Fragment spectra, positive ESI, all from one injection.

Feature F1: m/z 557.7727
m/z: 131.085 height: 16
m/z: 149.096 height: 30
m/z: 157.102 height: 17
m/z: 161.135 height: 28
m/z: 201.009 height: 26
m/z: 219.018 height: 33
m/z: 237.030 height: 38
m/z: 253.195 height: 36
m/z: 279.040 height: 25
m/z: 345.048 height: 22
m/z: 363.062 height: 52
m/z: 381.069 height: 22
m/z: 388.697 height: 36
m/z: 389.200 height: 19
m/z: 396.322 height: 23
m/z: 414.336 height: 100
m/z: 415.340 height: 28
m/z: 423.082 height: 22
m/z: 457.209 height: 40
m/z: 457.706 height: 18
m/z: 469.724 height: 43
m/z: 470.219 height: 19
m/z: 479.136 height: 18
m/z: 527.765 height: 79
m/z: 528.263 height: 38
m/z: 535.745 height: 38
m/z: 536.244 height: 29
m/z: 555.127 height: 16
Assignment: Mass differences fit CH2O to 527.765. Small ions: 157.102 C12H13+, 149.096 C10H13O+, 131.085 C10H11+. No formula scored well. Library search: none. tR 3.0 min.

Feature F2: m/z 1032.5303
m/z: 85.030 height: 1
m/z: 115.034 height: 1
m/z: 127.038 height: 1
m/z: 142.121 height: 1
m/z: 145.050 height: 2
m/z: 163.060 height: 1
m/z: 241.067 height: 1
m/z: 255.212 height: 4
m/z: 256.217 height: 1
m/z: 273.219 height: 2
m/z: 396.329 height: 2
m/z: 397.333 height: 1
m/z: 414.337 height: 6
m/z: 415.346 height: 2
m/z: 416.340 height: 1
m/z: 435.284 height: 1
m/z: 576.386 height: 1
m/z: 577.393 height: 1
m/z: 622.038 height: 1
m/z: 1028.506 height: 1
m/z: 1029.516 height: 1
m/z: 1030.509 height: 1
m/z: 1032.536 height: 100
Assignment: Tentative composition C50H82NO21+. (p = 0.89). tR 2.8 min.
Annotated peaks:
- 127.038 = C6H7O3+
- 145.050 = C6H9O4+
- 163.060 = C6H11O5+
- 255.212 = C19H27+
- 273.219 = C19H29O+
- 414.337 = C27H44NO2+
- 415.346 = C27H45NO2+•
- 576.386 = C33H54NO7+
- 577.393 = C30H57O10+
- 1032.536 = C50H82NO21+ (precursor)

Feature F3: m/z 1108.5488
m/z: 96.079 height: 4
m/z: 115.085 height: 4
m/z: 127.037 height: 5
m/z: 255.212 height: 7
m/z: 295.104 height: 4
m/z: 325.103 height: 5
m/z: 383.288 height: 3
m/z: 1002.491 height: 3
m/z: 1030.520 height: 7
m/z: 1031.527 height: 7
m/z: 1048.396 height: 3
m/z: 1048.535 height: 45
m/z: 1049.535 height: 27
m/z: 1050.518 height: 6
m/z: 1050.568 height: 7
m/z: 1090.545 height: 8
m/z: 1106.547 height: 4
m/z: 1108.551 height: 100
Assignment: Tentative composition C52H86NO24+. Another ion of the same compound would help confirm this. (p = 0.52). tR 2.6 min.
Annotated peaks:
- 255.212 = C19H27+
- 1002.491 = C48H76NO21+
- 1030.520 = C50H80NO21+ (C2H6O3 lost)
- 1031.527 = C47H83O24+ (C5H3N lost)
- 1048.535 = C50H82NO22+ (C2H4O2 lost)
- 1049.535 = C50H83NO22+•
- 1050.518 = C50H82O23+•
- 1090.545 = C52H84NO23+ (H2O lost)

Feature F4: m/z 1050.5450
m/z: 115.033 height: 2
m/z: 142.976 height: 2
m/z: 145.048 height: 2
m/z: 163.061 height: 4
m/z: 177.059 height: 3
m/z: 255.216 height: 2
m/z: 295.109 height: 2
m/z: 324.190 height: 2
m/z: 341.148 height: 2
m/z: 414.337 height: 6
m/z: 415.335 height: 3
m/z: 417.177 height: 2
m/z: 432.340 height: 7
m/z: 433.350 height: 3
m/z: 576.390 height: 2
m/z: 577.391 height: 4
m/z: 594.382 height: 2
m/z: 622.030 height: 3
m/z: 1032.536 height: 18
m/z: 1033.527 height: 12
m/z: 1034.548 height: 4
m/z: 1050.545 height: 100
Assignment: [M+H]+ of C50H83NO22; a weak lead is Lycoperoside H, CC1CNC2C(C)C3C(CC4C5CCC6CC(OC7OC(CO)C(OC8OC(CO)C(O)C(OC9OCC(O)C(O)C9O)C8OC8OC(CO)C(O)C(O)C8O)C(O)C7O)CCC6(C)C5CCC43C)OC2(O)C1 or something close to it. A better scan would help confirm this. (p = 0.61). tR 2.5 min.
Candidates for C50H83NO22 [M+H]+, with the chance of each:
- Lycoperoside H, CC1CNC2C(C)C3C(CC4C5CCC6CC(OC7OC(CO)C(OC8OC(CO)C(O)C(OC9OCC(O)C(O)C9O)C8OC8OC(CO)C(O)C(O)C8O)C(O)C7O)CCC6(C)C5CCC43C)OC2(O)C1 (0.21)
- something else (0.79)
Annotated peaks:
- 414.337 = C27H44NO2+
- 415.335 = C31H43+
- 432.340 = C31H44O+•
- 433.350 = C24H49O6+
- 594.382 = C29H56NO11+
- 1032.536 = C50H82NO21+ (H2O lost)
- 1050.545 = C50H84NO22+ (precursor)

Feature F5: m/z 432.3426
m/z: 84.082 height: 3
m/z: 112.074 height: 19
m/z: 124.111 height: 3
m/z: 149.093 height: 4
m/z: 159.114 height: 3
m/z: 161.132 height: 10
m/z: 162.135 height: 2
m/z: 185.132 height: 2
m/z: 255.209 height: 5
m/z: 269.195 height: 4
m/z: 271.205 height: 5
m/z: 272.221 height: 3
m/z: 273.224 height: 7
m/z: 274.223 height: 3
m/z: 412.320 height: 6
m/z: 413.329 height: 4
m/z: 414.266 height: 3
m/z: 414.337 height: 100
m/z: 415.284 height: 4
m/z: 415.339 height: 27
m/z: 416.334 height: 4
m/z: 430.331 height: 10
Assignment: [M+H]+ of C27H45NO3; a weak lead is CC1CNC2C(C)C3C(CC4C5CCC6CC(O)CCC6(C)C5CCC43C)OC2(O)C1 or something close to it. Class: Steroids and steroid derivatives. (p = 0.51). tR 3.9 min.
Candidates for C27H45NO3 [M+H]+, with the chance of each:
- CC1CNC2C(C)C3C(CC4C5CCC6CC(O)CCC6(C)C5CCC43C)OC2(O)C1 (0.23)
- CC1CNC2(CC1O)OC1CC3C4CCC5CC(O)CCC5(C)C4CCC3(C)C1C2C (0.06)
- Peimine, CC1CCC2N(C1)CC1C3CC4C(CC(O)C5CC(O)CCC54C)C3CCC1C2(C)O (0.03)
- something else (0.68)
Annotated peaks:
- 161.132 = C12H17+
- 255.209 = C19H27+
- 271.205 = C19H27O+
- 414.337 = C27H44NO2+ (H2O lost)

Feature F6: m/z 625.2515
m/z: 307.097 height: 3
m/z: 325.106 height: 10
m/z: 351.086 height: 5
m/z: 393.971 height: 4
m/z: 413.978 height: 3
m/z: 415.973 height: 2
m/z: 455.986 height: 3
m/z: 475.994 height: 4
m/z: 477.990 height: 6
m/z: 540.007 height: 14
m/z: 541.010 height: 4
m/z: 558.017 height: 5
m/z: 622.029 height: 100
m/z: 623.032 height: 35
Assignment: Tentative composition C36H37N2O8+. Much of the strong signal is not assigned to this ion. tR 4.3 min.

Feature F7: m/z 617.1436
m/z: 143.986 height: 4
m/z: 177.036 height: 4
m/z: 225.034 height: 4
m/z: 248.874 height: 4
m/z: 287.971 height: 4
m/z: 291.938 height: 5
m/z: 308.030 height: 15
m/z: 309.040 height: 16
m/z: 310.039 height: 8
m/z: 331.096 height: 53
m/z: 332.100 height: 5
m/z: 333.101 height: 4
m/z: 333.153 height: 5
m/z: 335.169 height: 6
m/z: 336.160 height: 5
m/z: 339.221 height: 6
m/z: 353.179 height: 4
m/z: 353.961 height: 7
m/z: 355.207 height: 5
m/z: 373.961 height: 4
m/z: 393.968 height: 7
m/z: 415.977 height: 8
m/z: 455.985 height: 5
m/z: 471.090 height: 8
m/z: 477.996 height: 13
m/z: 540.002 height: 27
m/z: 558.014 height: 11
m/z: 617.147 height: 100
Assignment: [M+Na]+ of C27H30O15; probably kaempferol-3-O-rutinoside, CC1OC(OCC2OC(Oc3c(-c4ccc(O)cc4)oc4cc(O)cc(O)c4c3=O)C(O)C(O)C2O)C(O)C(O)C1O or a near isomer. Class: Flavonoids. (p = 0.89). tR 2.1 min.
Candidates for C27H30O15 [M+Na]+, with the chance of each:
- kaempferol-3-O-rutinoside, CC1OC(OCC2OC(Oc3c(-c4ccc(O)cc4)oc4cc(O)cc(O)c4c3=O)C(O)C(O)C2O)C(O)C(O)C1O (0.35)
- CC1OC(OCC2OC(Oc3c(-c4ccc(O)c(O)c4)oc4cccc(O)c4c3=O)C(O)C(O)C2O)C(O)C(O)C1O (0.13)
- CC1OC(OCC2OC(Oc3c(-c4cccc(O)c4)oc4cc(O)cc(O)c4c3=O)C(O)C(O)C2O)C(O)C(O)C1O (0.09)
- Datiscetin-3-O-rutinoside, CC1OC(OCC2OC(Oc3c(-c4ccccc4O)oc4cc(O)cc(O)c4c3=O)C(O)C(O)C2O)C(O)C(O)C1O (0.06)
- something else (0.37)
Annotated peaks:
- 177.036 = C4H10NaO6+
- 331.096 = C21H15O4+
- 477.996 = C17H11NaO15+•
- 617.147 = C27H30NaO15+ (precursor)

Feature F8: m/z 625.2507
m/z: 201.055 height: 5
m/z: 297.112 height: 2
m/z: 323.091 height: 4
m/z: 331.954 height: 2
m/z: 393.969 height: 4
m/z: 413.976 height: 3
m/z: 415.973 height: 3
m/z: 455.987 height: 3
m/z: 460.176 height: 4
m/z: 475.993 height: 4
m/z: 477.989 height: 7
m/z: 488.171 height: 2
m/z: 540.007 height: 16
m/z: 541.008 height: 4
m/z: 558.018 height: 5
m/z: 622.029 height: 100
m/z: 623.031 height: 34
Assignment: Tentative composition C36H37N2O8+. Much of the strong signal is not assigned to this ion. tR 3.7 min.

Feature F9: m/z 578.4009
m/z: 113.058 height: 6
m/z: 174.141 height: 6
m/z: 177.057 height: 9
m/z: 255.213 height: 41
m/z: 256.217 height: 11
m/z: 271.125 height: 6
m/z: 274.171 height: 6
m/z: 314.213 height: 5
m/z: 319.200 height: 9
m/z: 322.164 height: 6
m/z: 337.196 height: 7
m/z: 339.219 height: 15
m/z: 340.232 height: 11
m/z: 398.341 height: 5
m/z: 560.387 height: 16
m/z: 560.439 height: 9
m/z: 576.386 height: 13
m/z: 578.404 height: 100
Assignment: Tentative composition C33H56NO7+. A better scan would help confirm this. tR 2.5 min.

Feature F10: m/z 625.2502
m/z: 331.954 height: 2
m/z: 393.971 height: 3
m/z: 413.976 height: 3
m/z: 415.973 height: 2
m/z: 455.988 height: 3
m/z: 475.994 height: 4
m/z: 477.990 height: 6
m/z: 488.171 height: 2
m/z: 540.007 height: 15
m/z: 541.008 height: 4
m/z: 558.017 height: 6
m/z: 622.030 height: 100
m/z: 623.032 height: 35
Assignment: Tentative composition C36H37N2O8+. Much of the strong signal is not assigned to this ion. tR 3.8 min.

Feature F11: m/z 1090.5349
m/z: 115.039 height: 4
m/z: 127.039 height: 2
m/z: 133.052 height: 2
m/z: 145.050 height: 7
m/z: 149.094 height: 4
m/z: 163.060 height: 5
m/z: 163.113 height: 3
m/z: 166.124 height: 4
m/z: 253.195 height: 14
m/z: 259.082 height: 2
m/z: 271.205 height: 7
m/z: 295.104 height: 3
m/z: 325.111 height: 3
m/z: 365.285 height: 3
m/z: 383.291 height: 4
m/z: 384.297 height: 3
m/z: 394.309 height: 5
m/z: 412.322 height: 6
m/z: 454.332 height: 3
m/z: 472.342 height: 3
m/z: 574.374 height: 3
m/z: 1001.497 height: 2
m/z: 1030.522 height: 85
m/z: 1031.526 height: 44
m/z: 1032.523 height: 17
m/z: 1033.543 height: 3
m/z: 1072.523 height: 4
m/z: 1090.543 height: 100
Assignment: Ion C52H84NO23+, likely [M+H]+ of C52H83NO23; structure open. (p = 0.82). tR 3.0 min.
Candidates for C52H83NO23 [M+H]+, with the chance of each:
- CC(=O)OC1CC(C)CNC12OC1CC3C4CC=C5CC(OC6OC(CO)C(OC7OC(CO)C(O)C(OC8OCC(O)C(O)C8O)C7OC7OC(CO)C(O)C(O)C7O)C(O)C6O)CCC5(C)C4CCC3(C)C1C2C (in silico) (0.20)
- something else (0.80)
Annotated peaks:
- 115.039 = C5H7O3+
- 145.050 = C6H9O4+
- 163.060 = C6H11O5+
- 253.195 = C19H25+
- 271.205 = C19H27O+
- 383.291 = C26H39O2+
- 394.309 = C27H40NO+
- 412.322 = C27H42NO2+
- 1030.522 = C50H80NO21+ (C2H4O2 lost)
- 1031.526 = C50H81NO21+•
- 1072.523 = C52H82NO22+ (H2O lost)
- 1090.543 = C52H84NO23+ (precursor)

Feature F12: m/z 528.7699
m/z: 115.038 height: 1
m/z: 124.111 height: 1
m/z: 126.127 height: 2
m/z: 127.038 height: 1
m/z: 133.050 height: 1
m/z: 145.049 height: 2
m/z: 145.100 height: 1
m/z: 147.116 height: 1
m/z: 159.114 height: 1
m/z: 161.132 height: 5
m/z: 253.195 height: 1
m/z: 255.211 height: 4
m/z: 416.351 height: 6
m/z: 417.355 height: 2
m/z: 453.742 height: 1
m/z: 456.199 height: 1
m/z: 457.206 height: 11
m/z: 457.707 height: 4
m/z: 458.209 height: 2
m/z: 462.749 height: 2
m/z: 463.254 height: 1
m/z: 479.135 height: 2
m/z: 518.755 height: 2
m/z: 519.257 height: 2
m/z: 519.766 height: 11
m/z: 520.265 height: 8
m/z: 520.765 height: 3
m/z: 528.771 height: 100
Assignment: Mass differences fit C2H5NO2 to 453.742. Small ions: 161.132 C12H17+, 147.116 C11H15+, 145.100 C11H13+, 126.127 C8H16N+, 124.111 C8H14N+, 115.038 C5H7O3+. No formula scored well. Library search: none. tR 3.1 min.

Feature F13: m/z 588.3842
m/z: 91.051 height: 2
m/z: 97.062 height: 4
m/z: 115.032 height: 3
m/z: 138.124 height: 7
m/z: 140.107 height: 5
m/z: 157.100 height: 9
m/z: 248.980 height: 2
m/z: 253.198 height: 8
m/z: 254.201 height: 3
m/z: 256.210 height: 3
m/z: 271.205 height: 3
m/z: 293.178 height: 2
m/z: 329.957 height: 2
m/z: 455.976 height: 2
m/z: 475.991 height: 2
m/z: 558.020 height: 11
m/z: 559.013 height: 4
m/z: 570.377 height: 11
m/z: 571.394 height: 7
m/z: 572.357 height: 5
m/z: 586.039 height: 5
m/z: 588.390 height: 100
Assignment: Mass differences fit H2O to 570.377. Small ions: 140.107 C8H14NO+. No formula scored well. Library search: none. tR 2.7 min.

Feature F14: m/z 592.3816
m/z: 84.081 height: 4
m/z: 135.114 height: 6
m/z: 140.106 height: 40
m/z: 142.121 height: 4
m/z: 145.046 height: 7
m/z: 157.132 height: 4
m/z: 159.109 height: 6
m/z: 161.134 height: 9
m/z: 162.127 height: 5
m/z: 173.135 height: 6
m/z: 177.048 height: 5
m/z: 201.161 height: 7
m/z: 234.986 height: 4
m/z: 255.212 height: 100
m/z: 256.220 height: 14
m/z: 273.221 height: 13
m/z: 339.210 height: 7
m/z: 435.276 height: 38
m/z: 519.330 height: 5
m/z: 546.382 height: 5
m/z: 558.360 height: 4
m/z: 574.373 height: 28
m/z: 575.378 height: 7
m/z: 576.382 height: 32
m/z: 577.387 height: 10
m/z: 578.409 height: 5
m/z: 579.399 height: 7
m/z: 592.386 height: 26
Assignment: Ion C33H54NO8+, likely [M+H]+ of C33H53NO8; structure open. Class: Steroids and steroid derivatives. (p = 0.87). tR 2.6 min.
Annotated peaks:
- 84.081 = C5H10N+
- 140.106 = C8H14NO+
- 162.127 = C11H16N+
- 255.212 = C19H27+
- 256.220 = C19H28+•
- 273.221 = C19H29O+
- 435.276 = C25H39O6+
- 519.330 = C30H47O7+ (C3H7NO lost)
- 574.373 = C33H52NO7+ (H2O lost)
- 592.386 = C33H54NO8+ (precursor)

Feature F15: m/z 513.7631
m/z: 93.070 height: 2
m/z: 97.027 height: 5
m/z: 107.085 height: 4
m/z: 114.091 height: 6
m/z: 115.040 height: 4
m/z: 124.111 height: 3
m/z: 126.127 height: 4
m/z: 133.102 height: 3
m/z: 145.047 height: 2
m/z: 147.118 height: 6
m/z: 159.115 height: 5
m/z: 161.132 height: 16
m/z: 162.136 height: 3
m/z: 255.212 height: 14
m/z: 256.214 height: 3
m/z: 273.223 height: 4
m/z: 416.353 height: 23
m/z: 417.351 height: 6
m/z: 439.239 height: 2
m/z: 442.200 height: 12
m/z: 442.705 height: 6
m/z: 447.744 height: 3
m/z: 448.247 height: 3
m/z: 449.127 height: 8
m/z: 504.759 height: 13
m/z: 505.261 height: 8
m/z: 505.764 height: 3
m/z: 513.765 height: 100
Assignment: Small ions: 126.127 C8H16N+, 124.111 C8H14N+, 107.085 C8H11+, 93.070 C7H9+. No formula scored well. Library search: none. tR 3.3 min.

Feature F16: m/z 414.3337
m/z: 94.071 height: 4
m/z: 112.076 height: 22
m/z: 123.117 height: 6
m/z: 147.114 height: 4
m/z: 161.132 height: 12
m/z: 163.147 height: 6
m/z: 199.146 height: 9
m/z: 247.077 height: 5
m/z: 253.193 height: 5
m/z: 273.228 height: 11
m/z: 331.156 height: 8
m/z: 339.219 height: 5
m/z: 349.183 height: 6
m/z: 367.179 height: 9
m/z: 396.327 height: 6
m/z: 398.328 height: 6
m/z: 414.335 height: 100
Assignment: The ion is C27H44NO2+. tR 4.0 min.

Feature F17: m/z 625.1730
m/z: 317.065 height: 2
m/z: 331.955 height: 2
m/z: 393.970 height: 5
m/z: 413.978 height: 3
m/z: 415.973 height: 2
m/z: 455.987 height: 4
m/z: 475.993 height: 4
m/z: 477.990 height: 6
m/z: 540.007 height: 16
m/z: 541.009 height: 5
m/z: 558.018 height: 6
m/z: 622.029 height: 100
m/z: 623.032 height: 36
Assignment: The ion is C28H33O16+. Much of the strong signal is not assigned to this ion. tR 2.2 min.

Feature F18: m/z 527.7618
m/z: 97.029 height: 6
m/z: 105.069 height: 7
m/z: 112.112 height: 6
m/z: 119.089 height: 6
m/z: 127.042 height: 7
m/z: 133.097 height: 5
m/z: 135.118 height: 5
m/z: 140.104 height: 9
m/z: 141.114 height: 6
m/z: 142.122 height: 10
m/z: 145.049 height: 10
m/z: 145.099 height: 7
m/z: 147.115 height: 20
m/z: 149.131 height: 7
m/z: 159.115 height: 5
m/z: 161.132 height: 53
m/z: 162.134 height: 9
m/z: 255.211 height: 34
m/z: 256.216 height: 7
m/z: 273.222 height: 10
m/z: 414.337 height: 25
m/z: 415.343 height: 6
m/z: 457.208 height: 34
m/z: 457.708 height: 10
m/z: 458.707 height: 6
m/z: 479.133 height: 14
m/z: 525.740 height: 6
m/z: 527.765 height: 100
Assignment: Small ions: 161.132 C12H17+, 112.112 C7H14N+, 105.069 C8H9+, 97.029 C5H5O2+. No formula scored well. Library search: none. tR 2.8 min.

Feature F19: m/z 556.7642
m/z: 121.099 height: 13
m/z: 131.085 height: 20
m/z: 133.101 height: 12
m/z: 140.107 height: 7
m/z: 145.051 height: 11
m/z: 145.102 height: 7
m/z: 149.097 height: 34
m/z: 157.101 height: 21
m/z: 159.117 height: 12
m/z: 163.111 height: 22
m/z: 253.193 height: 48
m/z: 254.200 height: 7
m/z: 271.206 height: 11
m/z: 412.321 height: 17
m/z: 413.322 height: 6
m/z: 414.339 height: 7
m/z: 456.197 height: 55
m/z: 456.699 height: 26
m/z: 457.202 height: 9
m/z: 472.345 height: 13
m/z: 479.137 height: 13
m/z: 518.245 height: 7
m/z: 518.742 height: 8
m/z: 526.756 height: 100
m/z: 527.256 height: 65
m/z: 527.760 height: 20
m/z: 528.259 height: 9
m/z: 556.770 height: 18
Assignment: Mass differences fit CH2O to 526.756. Small ions: 159.117 C12H15+, 157.101 C12H13+, 149.097 C10H13O+, 133.101 C10H13+, 131.085 C10H11+. No formula scored well. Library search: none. tR 2.9 min.

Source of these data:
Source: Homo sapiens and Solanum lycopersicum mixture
MS platform: maXis
Preparation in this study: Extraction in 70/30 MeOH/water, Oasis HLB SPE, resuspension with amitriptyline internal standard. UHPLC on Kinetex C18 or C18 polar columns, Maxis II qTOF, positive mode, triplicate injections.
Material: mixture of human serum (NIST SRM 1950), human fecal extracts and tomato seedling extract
Extract: 70/30 methanol/water, SPE Oasis HLB
Serum percent: 0
Title: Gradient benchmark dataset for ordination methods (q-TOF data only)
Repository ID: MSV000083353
